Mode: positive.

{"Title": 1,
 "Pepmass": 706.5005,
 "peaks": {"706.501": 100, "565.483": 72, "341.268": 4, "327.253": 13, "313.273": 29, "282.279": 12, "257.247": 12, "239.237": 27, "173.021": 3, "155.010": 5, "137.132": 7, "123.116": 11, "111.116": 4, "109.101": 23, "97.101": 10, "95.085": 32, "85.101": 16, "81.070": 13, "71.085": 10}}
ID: Tentatively CCCCCCCCCCCCCCCC(=O)NCCOP(=O)(O)OCC(COC(=O)CCCCC)OC(=O)CCCCCCCCC or a related isomer (C37H72NO9P, [M+H]+). Likely class: Glycerophospholipids. Estimated probability 0.52. Eluted at 20.0 min.
Fragment ions: 706.501 C37H73NO9P+ (precursor) | 565.483 C35H65O5+ | 341.268 C20H37O4+ | 327.253 C19H35O4+ | 313.273 C19H37O3+ | 282.279 C18H36NO+ | 257.247 C16H33O2+ | 239.237 C16H31O+ | 155.010 C3H8O5P+ | 137.132 C10H17+ | 123.116 C9H15+ | 111.116 C8H15+ | 109.101 C8H13+ | 97.101 C7H13+ | 95.085 C7H11+ | 85.101 C6H13+ | 81.070 C6H9+ | 71.085 C5H11+

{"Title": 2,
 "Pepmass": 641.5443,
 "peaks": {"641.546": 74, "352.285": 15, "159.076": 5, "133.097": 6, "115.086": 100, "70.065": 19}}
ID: Likely formula C37H72N2O6 ([M+H]+, ion C37H73N2O6+). Likely class: Carboxylic acids and derivatives. Estimated probability 0.82. Eluted at 19.9 min.
Fragment ions: 641.546 C37H73N2O6+ (precursor) | 352.285 C21H38NO3+ | 159.076 C6H11N2O3+ | 133.097 C5H13N2O2+ | 115.086 C5H11N2O+ | 70.065 C4H8N+

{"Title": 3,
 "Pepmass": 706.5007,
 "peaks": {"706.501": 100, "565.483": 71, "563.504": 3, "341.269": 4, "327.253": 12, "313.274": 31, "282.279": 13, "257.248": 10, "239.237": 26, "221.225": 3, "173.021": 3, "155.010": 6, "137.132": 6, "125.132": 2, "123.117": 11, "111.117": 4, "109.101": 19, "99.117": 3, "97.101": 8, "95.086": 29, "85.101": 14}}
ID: Tentatively CCCCCCCCCCCCCCCC(=O)NCCOP(=O)(O)OCC(COC(=O)CCCCC)OC(=O)CCCCCCCCC or a related isomer (C37H72NO9P, [M+H]+). Estimated probability 0.52. Eluted at 20.0 min.
Fragment ions: 706.501 C37H73NO9P+ (precursor) | 565.483 C35H65O5+ | 341.269 C20H37O4+ | 327.253 C19H35O4+ | 313.274 C19H37O3+ | 282.279 C18H36NO+ | 257.248 C16H33O2+ | 239.237 C16H31O+ | 221.225 C16H29+ | 173.021 C3H10O6P+ | 155.010 C3H8O5P+ | 137.132 C10H17+ | 123.117 C9H15+ | 111.117 C8H15+ | 109.101 C8H13+ | 99.117 C7H15+ | 97.101 C7H13+ | 95.086 C7H11+ | 85.101 C6H13+

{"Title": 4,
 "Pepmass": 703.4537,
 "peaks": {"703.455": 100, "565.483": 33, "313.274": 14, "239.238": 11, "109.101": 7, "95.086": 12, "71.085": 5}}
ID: Best ion formula, uncertain: C42H64NaO7+. Another ion of the same compound would help confirm this. Estimated probability 0.69. Eluted at 20.1 min.
Fragment ions: 703.455 C42H64NaO7+ (precursor) | 313.274 C19H37O3+ | 239.238 C16H31O+ | 109.101 C8H13+ | 95.086 C7H11+ | 71.085 C5H11+

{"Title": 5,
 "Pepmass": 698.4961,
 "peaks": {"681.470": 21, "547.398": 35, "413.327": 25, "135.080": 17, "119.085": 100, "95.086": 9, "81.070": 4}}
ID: Best ion formula, uncertain: C42H68NO7+. Estimated probability 0.64. Eluted at 20.1 min.
Structure candidates for C42H64O7 [M+NH4]+, most likely first: CCCCCCCCCCCCCCCCCC(=O)OCC(O)C1OC(c2ccc(C)c(C)c2)OC2COC(c3ccc(C)c(C)c3)OC21 (0.33) | none of these (0.67)
Fragment ions: 681.470 C42H65O7+ (NH3 lost) | 547.398 C33H55O6+ | 413.327 C24H45O5+ | 135.080 C9H11O+ | 119.085 C9H11+ | 95.086 C7H11+

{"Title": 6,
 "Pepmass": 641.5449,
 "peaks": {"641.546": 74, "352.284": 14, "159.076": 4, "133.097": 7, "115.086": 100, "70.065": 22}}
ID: Likely formula C37H72N2O6 ([M+H]+, ion C37H73N2O6+). Estimated probability 0.82. Eluted at 19.9 min.
Fragment ions: 641.546 C37H73N2O6+ (precursor) | 352.284 C21H38NO3+ | 159.076 C6H11N2O3+ | 133.097 C5H13N2O2+ | 115.086 C5H11N2O+ | 70.065 C4H8N+

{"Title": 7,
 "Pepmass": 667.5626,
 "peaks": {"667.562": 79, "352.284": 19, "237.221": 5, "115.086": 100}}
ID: Best ion formula, uncertain: C39H75N2O6+. Likely class: Carboxylic acids and derivatives. Estimated probability 0.67. Eluted at 20.1 min.
Fragment ions: 667.562 C39H75N2O6+ (precursor) | 352.284 C21H38NO3+ | 237.221 C16H29O+ | 115.086 C5H11N2O+

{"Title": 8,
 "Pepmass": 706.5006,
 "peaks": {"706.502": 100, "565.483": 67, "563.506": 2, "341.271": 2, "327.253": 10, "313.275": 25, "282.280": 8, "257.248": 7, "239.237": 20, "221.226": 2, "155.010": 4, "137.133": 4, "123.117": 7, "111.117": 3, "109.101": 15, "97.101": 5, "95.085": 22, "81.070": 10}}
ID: Tentatively CCCCCCCCCCCCCCCC(=O)NCCOP(=O)(O)OCC(COC(=O)CCCCC)OC(=O)CCCCCCCCC or a related isomer (C37H72NO9P, [M+H]+). Estimated probability 0.52. Eluted at 20.1 min.
Fragment ions: 706.502 C37H73NO9P+ (precursor) | 565.483 C35H65O5+ | 327.253 C19H35O4+ | 313.275 C19H37O3+ | 282.280 C18H36NO+ | 257.248 C16H33O2+ | 239.237 C16H31O+ | 155.010 C3H8O5P+ | 137.133 C10H17+ | 123.117 C9H15+ | 109.101 C8H13+ | 97.101 C7H13+ | 95.085 C7H11+ | 81.070 C6H9+

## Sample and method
Organism: Burkholderia multivorans
Mass spectrometer: impact II
Sample: time: 24 h; extract: ethyl acetate; strain: CF1; medium: LB
Study: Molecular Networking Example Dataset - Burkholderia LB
